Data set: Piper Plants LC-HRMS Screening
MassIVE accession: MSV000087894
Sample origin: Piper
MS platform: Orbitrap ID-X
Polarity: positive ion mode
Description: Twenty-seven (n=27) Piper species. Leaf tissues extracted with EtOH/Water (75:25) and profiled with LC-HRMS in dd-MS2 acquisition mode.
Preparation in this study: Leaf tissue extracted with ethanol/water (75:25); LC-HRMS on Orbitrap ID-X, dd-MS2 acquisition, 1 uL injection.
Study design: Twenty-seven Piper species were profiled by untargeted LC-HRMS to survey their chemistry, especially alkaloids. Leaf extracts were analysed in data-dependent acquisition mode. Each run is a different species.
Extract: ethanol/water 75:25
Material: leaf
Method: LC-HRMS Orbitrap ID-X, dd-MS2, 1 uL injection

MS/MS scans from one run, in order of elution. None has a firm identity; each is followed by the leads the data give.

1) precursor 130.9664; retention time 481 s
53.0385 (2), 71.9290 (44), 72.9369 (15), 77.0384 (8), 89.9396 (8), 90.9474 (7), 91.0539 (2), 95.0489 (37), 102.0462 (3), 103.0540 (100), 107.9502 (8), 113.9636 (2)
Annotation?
Likely inorganic or metal-containing ion. A better scan would help confirm this. Estimated probability 0.78.

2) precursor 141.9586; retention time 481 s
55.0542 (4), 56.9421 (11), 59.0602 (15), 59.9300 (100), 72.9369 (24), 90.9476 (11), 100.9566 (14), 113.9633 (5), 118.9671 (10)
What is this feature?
Likely inorganic or metal-containing ion. Estimated probability 0.80.

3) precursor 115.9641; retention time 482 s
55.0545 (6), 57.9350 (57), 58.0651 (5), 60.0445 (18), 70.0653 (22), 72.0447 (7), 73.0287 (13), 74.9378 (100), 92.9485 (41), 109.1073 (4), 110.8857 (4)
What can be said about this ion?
Reads as nickel adduct ion (NiC2H4NO+). Estimated probability 0.86.

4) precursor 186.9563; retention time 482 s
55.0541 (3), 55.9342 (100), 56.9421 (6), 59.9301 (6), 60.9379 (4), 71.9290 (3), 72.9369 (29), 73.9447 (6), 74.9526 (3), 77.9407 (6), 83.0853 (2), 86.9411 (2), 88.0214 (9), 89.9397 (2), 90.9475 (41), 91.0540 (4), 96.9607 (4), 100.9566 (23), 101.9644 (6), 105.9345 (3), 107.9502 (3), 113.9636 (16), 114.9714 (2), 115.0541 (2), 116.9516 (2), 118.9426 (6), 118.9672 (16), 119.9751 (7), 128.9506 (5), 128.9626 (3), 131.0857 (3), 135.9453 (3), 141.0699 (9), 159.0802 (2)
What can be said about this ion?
Likely inorganic or metal-containing ion. Estimated probability 0.80.

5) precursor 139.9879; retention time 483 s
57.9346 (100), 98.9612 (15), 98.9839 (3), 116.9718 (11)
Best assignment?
Likely inorganic or metal-containing ion. Estimated probability 0.80.

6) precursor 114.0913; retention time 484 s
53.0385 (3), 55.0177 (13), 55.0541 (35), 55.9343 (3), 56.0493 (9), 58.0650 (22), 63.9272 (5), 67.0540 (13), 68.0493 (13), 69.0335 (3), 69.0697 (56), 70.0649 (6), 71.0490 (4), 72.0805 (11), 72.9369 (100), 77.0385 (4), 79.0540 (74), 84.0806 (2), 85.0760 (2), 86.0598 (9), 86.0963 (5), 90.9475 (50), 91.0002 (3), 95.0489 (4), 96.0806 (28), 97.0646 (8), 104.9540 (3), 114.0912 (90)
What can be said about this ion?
Ion C6H12NO+, likely [M+H]+ of C6H11NO; structure open. Estimated probability 0.79.
Chance of each structure: Caprolactam, OC1=NCCCCC1 as [M+H]+: 12%; Aminocaproic acid, NCCCCCC(=O)O as [M+H-H2O]+: 4%; Leucine, CC(C)CC(N)C(=O)O as [M+H-H2O]+: 4%; 3-iminohexan-2-one, CCCC(=N)C(C)=O as [M+H]+: 3%; something else: 77%
Peaks: 55.0177 C3H3O+; 55.0541 C4H7+; 56.0493 C3H6N+; 58.0650 C3H8N+; 67.0540 C5H7+; 68.0493 C4H6N+; 69.0697 C5H9+; 70.0649 C4H8N+; 72.0805 C4H10N+; 79.0540 C6H7+; 86.0598 C4H8NO+; 86.0963 C5H12N+; 96.0806 C6H10N+; 97.0646 C6H9O+; 114.0912 C6H12NO+ (precursor)

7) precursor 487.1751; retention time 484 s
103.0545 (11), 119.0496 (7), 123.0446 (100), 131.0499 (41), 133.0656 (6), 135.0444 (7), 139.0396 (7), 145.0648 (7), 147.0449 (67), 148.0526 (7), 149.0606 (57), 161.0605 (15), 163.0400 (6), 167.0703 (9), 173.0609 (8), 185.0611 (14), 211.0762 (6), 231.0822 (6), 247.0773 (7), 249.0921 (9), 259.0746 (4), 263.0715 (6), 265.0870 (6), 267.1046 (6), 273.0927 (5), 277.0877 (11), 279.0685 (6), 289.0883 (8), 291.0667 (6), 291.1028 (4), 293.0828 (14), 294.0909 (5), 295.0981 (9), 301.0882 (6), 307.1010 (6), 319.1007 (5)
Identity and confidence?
By mass alone: 167.0703 C9H11O3+, 103.0545 C8H7+.

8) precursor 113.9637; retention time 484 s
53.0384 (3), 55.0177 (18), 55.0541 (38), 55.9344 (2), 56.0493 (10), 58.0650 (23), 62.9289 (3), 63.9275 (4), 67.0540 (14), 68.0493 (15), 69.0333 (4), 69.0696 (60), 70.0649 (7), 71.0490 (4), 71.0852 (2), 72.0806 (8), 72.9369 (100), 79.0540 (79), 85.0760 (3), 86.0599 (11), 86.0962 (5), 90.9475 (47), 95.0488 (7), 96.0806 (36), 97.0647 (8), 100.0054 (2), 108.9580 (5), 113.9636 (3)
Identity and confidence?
Reads as iron adduct ion (FeC2H4NO+). A better scan would help confirm this. Estimated probability 0.95.

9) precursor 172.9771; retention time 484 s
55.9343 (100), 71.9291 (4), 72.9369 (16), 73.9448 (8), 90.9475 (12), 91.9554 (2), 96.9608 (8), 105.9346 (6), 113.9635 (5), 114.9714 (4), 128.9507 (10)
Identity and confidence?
Likely inorganic or metal-containing ion. Estimated probability 0.80.

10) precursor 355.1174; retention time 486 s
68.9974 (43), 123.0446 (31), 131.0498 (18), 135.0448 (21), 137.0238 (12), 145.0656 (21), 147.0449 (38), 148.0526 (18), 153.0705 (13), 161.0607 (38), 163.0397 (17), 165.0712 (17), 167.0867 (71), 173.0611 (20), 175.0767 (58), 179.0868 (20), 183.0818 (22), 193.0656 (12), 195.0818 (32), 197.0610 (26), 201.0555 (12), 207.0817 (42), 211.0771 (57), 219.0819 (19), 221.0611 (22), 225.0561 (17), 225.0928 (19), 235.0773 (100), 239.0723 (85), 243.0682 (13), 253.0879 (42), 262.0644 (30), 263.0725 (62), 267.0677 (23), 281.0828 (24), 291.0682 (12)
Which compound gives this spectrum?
The ion is C20H19O6+. A better scan would help confirm this.

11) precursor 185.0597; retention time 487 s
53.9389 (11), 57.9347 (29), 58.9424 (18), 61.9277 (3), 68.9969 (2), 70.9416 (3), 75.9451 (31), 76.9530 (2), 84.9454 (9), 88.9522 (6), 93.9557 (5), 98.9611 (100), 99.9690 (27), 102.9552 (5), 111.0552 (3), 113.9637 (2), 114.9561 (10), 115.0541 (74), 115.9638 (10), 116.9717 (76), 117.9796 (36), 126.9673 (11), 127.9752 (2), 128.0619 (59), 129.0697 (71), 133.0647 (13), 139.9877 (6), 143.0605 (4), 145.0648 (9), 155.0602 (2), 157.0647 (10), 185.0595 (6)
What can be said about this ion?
Ion formula probably C12H9O2+. Some main peaks are unassigned, so the spectrum may be mixed.

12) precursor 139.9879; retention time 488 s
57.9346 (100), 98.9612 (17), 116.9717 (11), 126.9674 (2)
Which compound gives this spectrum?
Likely inorganic or metal-containing ion. Estimated probability 0.80.

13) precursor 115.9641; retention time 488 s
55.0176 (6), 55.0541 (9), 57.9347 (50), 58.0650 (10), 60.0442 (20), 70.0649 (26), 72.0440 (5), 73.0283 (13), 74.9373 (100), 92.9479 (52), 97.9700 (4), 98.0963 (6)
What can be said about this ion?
Reads as nickel adduct ion (NiC2H4NO+). Estimated probability 0.86.

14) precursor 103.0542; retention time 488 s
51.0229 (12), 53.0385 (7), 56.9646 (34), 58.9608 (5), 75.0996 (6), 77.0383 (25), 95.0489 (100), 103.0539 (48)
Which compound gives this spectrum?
The ion is C8H7+. Some main peaks are unassigned, so the spectrum may be mixed.

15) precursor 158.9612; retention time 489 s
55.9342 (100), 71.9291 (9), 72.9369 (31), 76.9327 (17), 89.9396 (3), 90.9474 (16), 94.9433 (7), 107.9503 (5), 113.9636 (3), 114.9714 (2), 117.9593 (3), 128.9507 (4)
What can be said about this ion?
Likely inorganic or metal-containing ion. Estimated probability 0.80.

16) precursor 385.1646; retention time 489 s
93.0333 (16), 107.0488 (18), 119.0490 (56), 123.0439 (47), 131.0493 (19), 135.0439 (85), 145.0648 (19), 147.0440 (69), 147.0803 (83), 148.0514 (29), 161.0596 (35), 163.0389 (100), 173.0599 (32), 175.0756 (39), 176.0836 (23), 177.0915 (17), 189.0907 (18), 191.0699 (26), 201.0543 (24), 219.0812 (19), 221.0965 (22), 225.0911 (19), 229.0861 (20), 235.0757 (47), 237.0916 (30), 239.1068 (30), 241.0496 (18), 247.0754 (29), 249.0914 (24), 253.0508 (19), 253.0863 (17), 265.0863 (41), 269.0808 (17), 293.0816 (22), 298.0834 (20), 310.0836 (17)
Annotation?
Ion formula probably C22H25O6+. Estimated probability 0.63.
Peaks: 93.0333 C6H5O+; 107.0488 C7H7O+; 119.0490 C8H7O+; 123.0439 C7H7O2+; 131.0493 C9H7O+; 135.0439 C8H7O2+; 145.0648 C10H9O+; 147.0440 C9H7O2+; 147.0803 C10H11O+; 148.0514 C9H8O2+•; 161.0596 C10H9O2+; 163.0389 C9H7O3+; 173.0599 C11H9O2+; 175.0756 C11H11O2+; 176.0836 C11H12O2+•; 177.0915 C11H13O2+; 189.0907 C12H13O2+; 191.0699 C11H11O3+; 201.0543 C12H9O3+; 221.0965 C16H13O+; 225.0911 C15H13O2+; 229.0861 C14H13O3+; 235.0757 C16H11O2+; 239.1068 C16H15O2+; 241.0496 C14H9O4+; 249.0914 C17H13O2+; 253.0863 C16H13O3+; 269.0808 C16H13O4+; 298.0834 C17H14O5+•; 310.0836 C18H14O5+•
